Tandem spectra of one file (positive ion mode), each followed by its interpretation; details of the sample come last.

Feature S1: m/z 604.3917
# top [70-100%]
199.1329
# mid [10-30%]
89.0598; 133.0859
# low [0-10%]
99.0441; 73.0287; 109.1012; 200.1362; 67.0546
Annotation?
Best ion formula, uncertain: C27H58NO13+. A better scan would help confirm this. Estimated probability 0.67. Elutes at 181 s.
Ranked candidates for C27H54O13 [M+NH4]+: CCC(C)C(=O)OCCOCCOCCOCCOCCOCCOCCOCCOCCOCCOCCO 0.15; CC(C)CC(=O)OCCOCCOCCOCCOCCOCCOCCOCCOCCOCCOCCO (in silico) 0.04; CCCCC(=O)OCCOCCOCCOCCOCCOCCOCCOCCOCCOCCOCCO (in silico) 0.03; something else 0.78
Fragment ions: 67.0546 = C5H7+; 73.0287 = C3H5O2+; 89.0598 = C4H9O2+; 99.0441 = C5H7O2+; 109.1012 = C8H13+; 199.1329 = C11H19O3+

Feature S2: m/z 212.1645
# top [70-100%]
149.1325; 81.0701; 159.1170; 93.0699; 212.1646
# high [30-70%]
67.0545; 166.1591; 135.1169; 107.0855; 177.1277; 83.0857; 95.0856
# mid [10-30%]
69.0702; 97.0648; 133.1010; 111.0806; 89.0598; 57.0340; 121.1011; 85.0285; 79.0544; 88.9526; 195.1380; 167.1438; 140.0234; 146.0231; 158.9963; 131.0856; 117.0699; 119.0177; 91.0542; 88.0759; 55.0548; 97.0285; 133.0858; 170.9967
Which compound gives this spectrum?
Ion C12H22NO2+, likely [M+H]+ of C12H21NO2; structure open. Estimated probability 0.76. Elutes at 168 s.
Fragment ions: 55.0548 = C4H7+; 57.0340 = C3H5O+; 67.0545 = C5H7+; 69.0702 = C5H9+; 79.0544 = C6H7+; 81.0701 = C6H9+; 83.0857 = C6H11+; 85.0285 = C4H5O2+; 88.0759 = C4H10NO+; 91.0542 = C7H7+; 93.0699 = C7H9+; 95.0856 = C7H11+; 97.0285 = C5H5O2+; 97.0648 = C6H9O+; 107.0855 = C8H11+; 111.0806 = C7H11O+; 117.0699 = C9H9+; 121.1011 = C9H13+; 131.0856 = C10H11+; 135.1169 = C10H15+; 149.1325 = C11H17+; 159.1170 = C12H15+; 166.1591 = C11H20N+; 167.1438 = C11H19O+; 177.1277 = C12H17O+; 195.1380 = C12H19O2+; 212.1646 = C12H22NO2+ precursor

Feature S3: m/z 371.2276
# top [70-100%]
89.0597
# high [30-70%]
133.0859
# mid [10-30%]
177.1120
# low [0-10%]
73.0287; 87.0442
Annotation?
[M+H]+ of C16H34O9, probably Octaethylene glycol, OCCOCCOCCOCCOCCOCCOCCOCCO. Estimated probability 0.73. Elutes at 182 s.
Ranked candidates for C16H34O9 [M+H]+: Octaethylene glycol, OCCOCCOCCOCCOCCOCCOCCOCCO 0.73; something else 0.27
Fragment ions: 73.0287 = C3H5O2+; 87.0442 = C4H7O2+; 89.0597 = C4H9O2+ from *CCOCCO; 177.1120 = C8H17O4+ from *CCOCCOCCOCCO

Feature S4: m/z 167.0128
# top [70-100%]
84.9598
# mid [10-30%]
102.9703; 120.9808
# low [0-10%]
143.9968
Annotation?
Likely inorganic or metal-containing ion. Estimated probability 0.80. Elutes at 182 s.

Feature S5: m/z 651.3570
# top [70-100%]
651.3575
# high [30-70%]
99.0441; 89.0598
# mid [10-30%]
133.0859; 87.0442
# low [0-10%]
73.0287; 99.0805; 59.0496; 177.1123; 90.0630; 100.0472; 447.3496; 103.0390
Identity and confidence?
Ion C29H56NaO14+, likely [M+Na]+ of C29H56O14; structure open. Another ion of the same compound would help confirm this. Estimated probability 0.87. Elutes at 173 s.
Fragment ions: 59.0496 = C3H7O+; 73.0287 = C3H5O2+; 87.0442 = C4H7O2+; 89.0598 = C4H9O2+; 99.0441 = C5H7O2+; 99.0805 = C6H11O+; 103.0390 = C4H7O3+; 177.1123 = C8H17O4+; 651.3575 = C29H56NaO14+ precursor

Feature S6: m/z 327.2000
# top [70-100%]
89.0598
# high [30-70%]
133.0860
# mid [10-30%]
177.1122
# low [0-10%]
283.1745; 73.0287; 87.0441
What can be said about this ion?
[M+H]+ of C14H30O8, probably heptaethylene glycol, OCCOCCOCCOCCOCCOCCOCCO. Likely class: Organooxygen compounds. Estimated probability 0.74. Elutes at 184 s.
Ranked candidates for C14H30O8 [M+H]+: heptaethylene glycol, OCCOCCOCCOCCOCCOCCOCCO 0.74; something else 0.26
Fragment ions: 73.0287 = C3H5O2+; 87.0441 = C4H7O2+; 89.0598 = C4H9O2+ from *CCOCCO; 177.1122 = C8H17O4+ from *CCOCCOCCOCCO; 283.1745 = C12H27O7+

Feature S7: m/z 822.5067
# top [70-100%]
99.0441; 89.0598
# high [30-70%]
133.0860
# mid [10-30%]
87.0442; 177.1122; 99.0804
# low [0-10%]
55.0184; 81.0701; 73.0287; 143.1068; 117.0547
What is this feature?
Ion C37H76NO18+, likely [M+NH4]+ of C37H72O18; structure open. Estimated probability 0.90. Elutes at 179 s.
Fragment ions: 55.0184 = C3H3O+; 73.0287 = C3H5O2+; 81.0701 = C6H9+; 87.0442 = C4H7O2+; 89.0598 = C4H9O2+; 99.0441 = C5H7O2+; 99.0804 = C6H11O+; 117.0547 = C5H9O3+; 143.1068 = C8H15O2+; 177.1122 = C8H17O4+

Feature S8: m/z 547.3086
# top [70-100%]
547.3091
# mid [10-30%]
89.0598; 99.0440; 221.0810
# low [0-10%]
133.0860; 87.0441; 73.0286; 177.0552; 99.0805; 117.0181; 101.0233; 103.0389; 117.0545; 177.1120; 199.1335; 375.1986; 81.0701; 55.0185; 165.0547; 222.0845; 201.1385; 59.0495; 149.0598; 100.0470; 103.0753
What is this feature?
Best ion formula, uncertain: C25H48NaO11+. Another ion of the same compound would help confirm this. Estimated probability 0.73. Elutes at 181 s.
Fragment ions: 55.0185 = C3H3O+; 59.0495 = C3H7O+; 73.0286 = C3H5O2+; 81.0701 = C6H9+; 87.0441 = C4H7O2+; 89.0598 = C4H9O2+; 99.0440 = C5H7O2+; 99.0805 = C6H11O+; 101.0233 = C4H5O3+; 103.0389 = C4H7O3+; 103.0753 = C5H11O2+; 117.0181 = C4H5O4+; 117.0545 = C5H9O3+; 149.0598 = C9H9O2+; 165.0547 = C9H9O3+; 177.0552 = C10H9O3+; 177.1120 = C8H17O4+; 199.1335 = C11H19O3+; 221.0810 = C12H13O4+; 375.1986 = C16H32NaO8+; 547.3091 = C25H48NaO11+ precursor

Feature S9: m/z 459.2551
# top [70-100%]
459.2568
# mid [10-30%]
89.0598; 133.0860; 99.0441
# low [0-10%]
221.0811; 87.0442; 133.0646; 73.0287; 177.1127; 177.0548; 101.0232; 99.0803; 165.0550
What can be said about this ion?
Low-mass fragments fit 101.0232 C4H5O3+, 99.0441 C5H7O2+, 89.0598 C4H9O2+, 87.0442 C4H7O2+, 73.0287 C3H5O2+. Commonly read as 89.0598 (polyethylene glycol unit), though other structures fit. Tentative formulas, best first: C21H40NaO9+ (98% of fragment height). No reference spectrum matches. Elutes at 178 s.

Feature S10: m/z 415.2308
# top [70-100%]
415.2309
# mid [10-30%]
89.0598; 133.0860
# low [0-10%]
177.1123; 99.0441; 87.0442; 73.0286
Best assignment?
Low-mass fragments fit 99.0441 C5H7O2+, 89.0598 C4H9O2+, 87.0442 C4H7O2+, 73.0286 C3H5O2+. Commonly read as 89.0598 (polyethylene glycol unit), though other structures fit. Tentative formulas, best first: C21H35O8+ (96% of fragment height). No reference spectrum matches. Elutes at 175 s.

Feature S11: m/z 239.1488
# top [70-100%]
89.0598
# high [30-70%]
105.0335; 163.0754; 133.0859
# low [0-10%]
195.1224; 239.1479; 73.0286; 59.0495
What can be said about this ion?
[M+H]+ of C10H22O6; best candidate, uncertain: pentaethylene glycol, OCCOCCOCCOCCOCCO. Estimated probability 0.65. Elutes at 182 s.
Ranked candidates for C10H22O6 [M+H]+: pentaethylene glycol, OCCOCCOCCOCCOCCO 0.65; something else 0.35
Fragment ions: 59.0495 = C3H7O+; 73.0286 = C3H5O2+; 89.0598 = C4H9O2+; 105.0335 = C7H5O+; 195.1224 = C8H19O5+; 239.1479 = C10H23O6+ precursor

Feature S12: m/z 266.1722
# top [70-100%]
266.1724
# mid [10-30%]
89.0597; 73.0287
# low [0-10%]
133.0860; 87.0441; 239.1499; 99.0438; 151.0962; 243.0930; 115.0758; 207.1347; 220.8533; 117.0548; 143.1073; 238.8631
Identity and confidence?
Low-mass fragments fit 115.0758 C6H11O2+, 89.0597 C4H9O2+, 87.0441 C4H7O2+, 73.0287 C3H5O2+. Commonly read as 89.0597 (polyethylene glycol unit), though other structures fit. No confident formula. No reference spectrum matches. Elutes at 182 s.

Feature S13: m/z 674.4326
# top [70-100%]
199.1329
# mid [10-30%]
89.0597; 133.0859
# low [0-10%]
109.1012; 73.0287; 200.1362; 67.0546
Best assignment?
Ion C31H64NO14+, likely [M+NH4]+ of C31H60O14; structure open. Estimated probability 0.76. Elutes at 185 s.
Fragment ions: 67.0546 = C5H7+; 73.0287 = C3H5O2+; 89.0597 = C4H9O2+; 109.1012 = C8H13+; 199.1329 = C11H19O3+

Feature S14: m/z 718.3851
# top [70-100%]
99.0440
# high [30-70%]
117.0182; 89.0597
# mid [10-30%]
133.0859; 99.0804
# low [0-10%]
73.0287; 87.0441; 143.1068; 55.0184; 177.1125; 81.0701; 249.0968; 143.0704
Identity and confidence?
Tentative formulas, best first: C31H60NO17+ (100% of fragment height). If right, neutral C31H56O17, [M+NH4]+. Assuming C31H60NO17+: fragments: 249.0968 C10H17O7+, 177.1125 C8H17O4+, 143.1068 C8H15O2+, 143.0704 C7H11O3+, 117.0182 C4H5O4+, 99.0804 C6H11O+, 99.0440 C5H7O2+, 89.0597 C4H9O2+, 87.0441 C4H7O2+, 81.0701 C6H9+, 73.0287 C3H5O2+, 55.0184 C3H3O+. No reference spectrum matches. Elutes at 166 s.

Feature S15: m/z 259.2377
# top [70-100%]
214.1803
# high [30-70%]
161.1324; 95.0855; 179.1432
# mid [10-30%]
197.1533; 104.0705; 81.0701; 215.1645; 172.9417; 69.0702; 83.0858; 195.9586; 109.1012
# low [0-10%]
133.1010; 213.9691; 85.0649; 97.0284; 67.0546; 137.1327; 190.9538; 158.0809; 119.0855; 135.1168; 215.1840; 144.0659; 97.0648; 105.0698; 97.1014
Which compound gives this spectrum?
Ion C14H31N2O2+, likely [M+H]+ of C14H30N2O2; structure open. A better scan would help confirm this. Estimated probability 0.75. Elutes at 182 s.
Fragment ions: 67.0546 = C5H7+; 69.0702 = C5H9+; 81.0701 = C6H9+; 83.0858 = C6H11+; 85.0649 = C5H9O+; 95.0855 = C7H11+; 97.0284 = C5H5O2+; 97.0648 = C6H9O+; 97.1014 = C7H13+; 104.0705 = C4H10NO2+; 105.0698 = C8H9+; 109.1012 = C8H13+; 119.0855 = C9H11+; 135.1168 = C10H15+; 137.1327 = C10H17+; 214.1803 = C12H24NO2+

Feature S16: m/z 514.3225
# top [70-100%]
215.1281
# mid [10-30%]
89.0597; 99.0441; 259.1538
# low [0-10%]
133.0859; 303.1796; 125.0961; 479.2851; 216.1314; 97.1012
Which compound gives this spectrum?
Ion C23H48NO11+, likely [M+NH4]+ of C23H44O11; structure open. Estimated probability 0.80. Elutes at 167 s.
Fragment ions: 89.0597 = C4H9O2+; 97.1012 = C7H13+; 99.0441 = C5H7O2+; 125.0961 = C8H13O+; 215.1281 = C11H19O4+; 259.1538 = C13H23O5+; 479.2851 = C23H43O10+

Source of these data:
Source given for the study: environmental samples
Instrument: Q Exactive
Study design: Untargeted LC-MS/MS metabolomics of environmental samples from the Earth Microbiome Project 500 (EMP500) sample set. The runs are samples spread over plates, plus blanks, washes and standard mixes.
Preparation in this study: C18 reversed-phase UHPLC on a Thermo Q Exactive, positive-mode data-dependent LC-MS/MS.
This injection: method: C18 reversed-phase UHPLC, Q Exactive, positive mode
Study: EMP 500 Metabolomics
Accession: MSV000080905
